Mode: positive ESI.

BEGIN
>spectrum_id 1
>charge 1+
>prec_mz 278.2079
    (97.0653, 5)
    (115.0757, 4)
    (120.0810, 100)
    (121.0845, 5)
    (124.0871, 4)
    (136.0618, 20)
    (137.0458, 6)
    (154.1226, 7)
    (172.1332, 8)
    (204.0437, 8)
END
Low-mass fragments fit 136.0618 C5H6N5+, 97.0653 C6H9O+. Commonly read as 136.0618 (protonated adenine), though other structures fit. Retention 2.6 min.

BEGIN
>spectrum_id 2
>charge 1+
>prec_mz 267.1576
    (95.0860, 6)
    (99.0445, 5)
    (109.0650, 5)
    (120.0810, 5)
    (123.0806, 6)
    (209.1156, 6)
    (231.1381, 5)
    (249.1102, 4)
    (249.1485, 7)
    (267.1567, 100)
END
Losses from the precursor: H2O to 249.1485, 2 H2O to 231.1381. Low-mass fragments fit 123.0806 C8H11O+, 120.0810 C8H10N+, 109.0650 C7H9O+, 99.0445 C5H7O2+, 95.0860 C7H11+. Commonly read as 120.0810 (phenylalanine immonium), though other structures fit. Retention 2.7 min.

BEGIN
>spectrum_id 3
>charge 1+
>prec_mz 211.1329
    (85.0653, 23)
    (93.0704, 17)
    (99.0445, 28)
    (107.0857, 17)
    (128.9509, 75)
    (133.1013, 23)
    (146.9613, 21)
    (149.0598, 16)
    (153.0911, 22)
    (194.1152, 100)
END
Ion C12H19O3+, likely [M+H]+ of C12H18O3; structure open. Retention 2.7 min.
Annotated peaks: m/z 85.0653 C5H9O+; m/z 93.0704 C7H9+; m/z 99.0445 C5H7O2+; m/z 107.0857 C8H11+; m/z 133.1013 C10H13+ (C2H6O3 lost); m/z 149.0598 C9H9O2+ (C3H10O lost); m/z 153.0911 C9H13O2+ (C3H6O lost)

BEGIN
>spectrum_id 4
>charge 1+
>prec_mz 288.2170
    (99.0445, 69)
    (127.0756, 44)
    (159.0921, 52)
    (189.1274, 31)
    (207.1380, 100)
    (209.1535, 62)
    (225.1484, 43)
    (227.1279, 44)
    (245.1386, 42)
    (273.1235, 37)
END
Ion C15H30NO4+, likely [M+NH4]+ of C15H26O4; structure open. Retention 2.6 min.
Annotated peaks: m/z 99.0445 C5H7O2+; m/z 127.0756 C7H11O2+; m/z 189.1274 C13H17O+ (C2H13NO3 lost); m/z 207.1380 C13H19O2+ (C2H11NO2 lost); m/z 209.1535 C13H21O2+ (C2H9NO2 lost); m/z 225.1484 C13H21O3+ (C2H9NO lost)

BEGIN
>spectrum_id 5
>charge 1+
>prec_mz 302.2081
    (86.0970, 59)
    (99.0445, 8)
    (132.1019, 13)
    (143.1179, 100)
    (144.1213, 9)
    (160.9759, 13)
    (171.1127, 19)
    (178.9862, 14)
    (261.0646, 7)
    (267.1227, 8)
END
Ion C14H28N3O4+, likely [M+H]+ of C14H27N3O4; structure open. Retention 2.7 min.
Annotated peaks: m/z 86.0970 C5H12N+; m/z 99.0445 C5H7O2+; m/z 132.1019 C6H14NO2+; m/z 143.1179 C7H15N2O+; m/z 171.1127 C8H15N2O2+

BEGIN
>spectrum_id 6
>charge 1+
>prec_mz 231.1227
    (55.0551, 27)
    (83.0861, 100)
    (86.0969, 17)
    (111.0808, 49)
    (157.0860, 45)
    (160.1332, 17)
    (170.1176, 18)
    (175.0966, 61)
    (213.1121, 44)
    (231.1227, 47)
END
Losses from the precursor: H2O to 213.1121. Low-mass fragments fit 170.1176 C9H16NO2+, 157.0860 C8H13O3+, 111.0808 C7H11O+, 86.0969 C5H12N+, 83.0861 C6H11+. Commonly read as 86.0969 (leucine or isoleucine immonium), though other structures fit. Retention 2.6 min.

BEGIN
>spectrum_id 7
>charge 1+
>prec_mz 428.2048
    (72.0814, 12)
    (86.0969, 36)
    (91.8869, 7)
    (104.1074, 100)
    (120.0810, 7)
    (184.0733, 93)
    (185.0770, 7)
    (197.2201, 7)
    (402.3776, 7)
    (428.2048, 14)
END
Probably LPC 9:1;O2, C17H34NO9P, as [M+H]+. Retention 2.6 min.
Annotated peaks: m/z 72.0814 C4H10N+; m/z 86.0969 C5H12N+; m/z 104.1074 C5H14NO+; m/z 120.0810 C8H10N+; m/z 184.0733 C5H15NO4P+; m/z 428.2048 C17H35NO9P+ (precursor)

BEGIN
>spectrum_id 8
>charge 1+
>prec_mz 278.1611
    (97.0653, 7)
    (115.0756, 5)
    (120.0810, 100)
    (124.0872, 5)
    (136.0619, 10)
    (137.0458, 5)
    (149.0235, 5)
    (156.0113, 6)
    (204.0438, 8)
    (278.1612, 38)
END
Ranked ion formulas (unconfirmed): C13H20N5O2+ (score 0.84, explains 70%). If right, neutral C13H19N5O2, [M+H]+. Under C13H20N5O2+: fragment formulas: 137.0458 C5H5N4O+, 136.0619 C5H6N5+, 124.0872 C6H10N3+, 120.0810 C8H10N+, 115.0756 C6H11O2+, 97.0653 C6H9O+. Retention 2.6 min.

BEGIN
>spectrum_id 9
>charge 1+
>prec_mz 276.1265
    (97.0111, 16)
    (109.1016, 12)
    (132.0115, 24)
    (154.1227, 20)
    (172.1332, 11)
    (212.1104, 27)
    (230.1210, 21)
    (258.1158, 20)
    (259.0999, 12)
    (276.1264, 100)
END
Tentatively 2-(7-carboxyheptyl)-1,3-thiazolidine-4-carboxylic acid, O=C(O)CCCCCCCC1NC(C(=O)O)CS1 (C12H21NO4S, [M+H]+). Class: Carboxylic acids and derivatives. Retention 2.7 min.
Possible structures for C12H21NO4S [M+H]+ (probability): 2-(7-carboxyheptyl)-1,3-thiazolidine-4-carboxylic acid, O=C(O)CCCCCCCC1NC(C(=O)O)CS1 (0.68); not listed (0.32)
Annotated peaks: m/z 97.0111 C5H5S+; m/z 109.1016 C8H13+; m/z 132.0115 C4H6NO2S+; m/z 154.1227 C9H16NO+; m/z 172.1332 C9H18NO2+; m/z 212.1104 C11H18NOS+ (CH2O2 + H2O lost); m/z 230.1210 C11H20NO2S+ (CH2O2 lost); m/z 258.1158 C12H20NO3S+ (H2O lost); m/z 259.0999 C12H19O4S+ (NH3 lost); m/z 276.1264 C12H22NO4S+ (precursor)

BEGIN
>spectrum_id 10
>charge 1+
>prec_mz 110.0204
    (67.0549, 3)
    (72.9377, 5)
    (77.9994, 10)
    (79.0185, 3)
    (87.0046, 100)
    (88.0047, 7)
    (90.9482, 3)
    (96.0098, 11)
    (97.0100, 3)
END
Reads as magnesium adduct ion (MgC2H4N3O+). This scan alone may not settle the call. Retention 2.7 min.

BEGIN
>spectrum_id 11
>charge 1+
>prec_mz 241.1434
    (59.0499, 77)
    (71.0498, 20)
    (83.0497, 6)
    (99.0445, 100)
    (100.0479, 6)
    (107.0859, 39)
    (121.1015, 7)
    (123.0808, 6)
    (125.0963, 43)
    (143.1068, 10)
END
Ion C13H21O4+, likely [M+H]+ of C13H20O4; structure open. Retention 2.7 min.
Possible structures for C13H20O4 [M+H]+ (probability): 6,6-dimethylundecane-2,5,7,10-tetrone, CC(=O)CCC(=O)C(C)(C)C(=O)CCC(C)=O (in silico) (0.13); tridecane-2,5,9,12-tetrone, CC(=O)CCC(=O)CCCC(=O)CCC(C)=O (0.08); CC12CCC3(OO1)C(C)(C)CCC(=O)C3(C)O2 (0.03); not listed (0.76)
Annotated peaks: m/z 59.0499 C3H7O+; m/z 71.0498 C4H7O+; m/z 83.0497 C5H7O+; m/z 99.0445 C5H7O2+; m/z 107.0859 C8H11+; m/z 121.1015 C9H13+; m/z 123.0808 C8H11O+; m/z 125.0963 C8H13O+; m/z 143.1068 C8H15O2+ (C5H6O2 lost)

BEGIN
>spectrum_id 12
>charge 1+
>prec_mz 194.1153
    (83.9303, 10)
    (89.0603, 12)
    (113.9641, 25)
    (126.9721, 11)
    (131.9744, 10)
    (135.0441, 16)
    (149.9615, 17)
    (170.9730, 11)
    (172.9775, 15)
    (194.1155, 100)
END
Reads as inorganic or metal-containing ion. This scan alone may not settle the call. Retention 2.6 min.

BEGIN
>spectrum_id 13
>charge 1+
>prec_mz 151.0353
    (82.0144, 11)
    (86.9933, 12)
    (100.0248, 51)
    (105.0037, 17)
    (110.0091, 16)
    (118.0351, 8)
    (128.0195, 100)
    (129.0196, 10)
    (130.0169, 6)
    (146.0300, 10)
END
Reads as magnesium adduct ion (MgC5H7N2O2+). Retention 2.6 min.

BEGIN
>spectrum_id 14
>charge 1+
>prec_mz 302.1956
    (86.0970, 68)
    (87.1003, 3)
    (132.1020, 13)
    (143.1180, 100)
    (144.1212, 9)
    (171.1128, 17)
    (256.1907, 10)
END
Ion formula probably C15H28NO5+. This scan alone may not settle the call. Some main peaks are unassigned, so the spectrum may be mixed. Retention 2.6 min.

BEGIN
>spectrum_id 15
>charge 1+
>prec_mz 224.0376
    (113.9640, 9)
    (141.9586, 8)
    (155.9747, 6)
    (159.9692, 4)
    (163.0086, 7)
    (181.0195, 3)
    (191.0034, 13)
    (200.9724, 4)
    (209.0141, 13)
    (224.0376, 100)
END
Ion C10H10NO3S+, likely [M+H]+ of C10H9NO3S; structure open. Retention 2.7 min.
Annotated peaks: m/z 113.9640 C3NO2S+; m/z 163.0086 C8H5NOS+•; m/z 181.0195 C8H7NO2S+•; m/z 191.0034 C9H5NO2S+•; m/z 209.0141 C9H7NO3S+•; m/z 224.0376 C10H10NO3S+ (precursor)

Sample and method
Species: Homo sapiens
MS platform: Q Exactive
Study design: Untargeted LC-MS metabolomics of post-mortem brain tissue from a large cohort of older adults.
Run details: material: brain tissue
Dataset: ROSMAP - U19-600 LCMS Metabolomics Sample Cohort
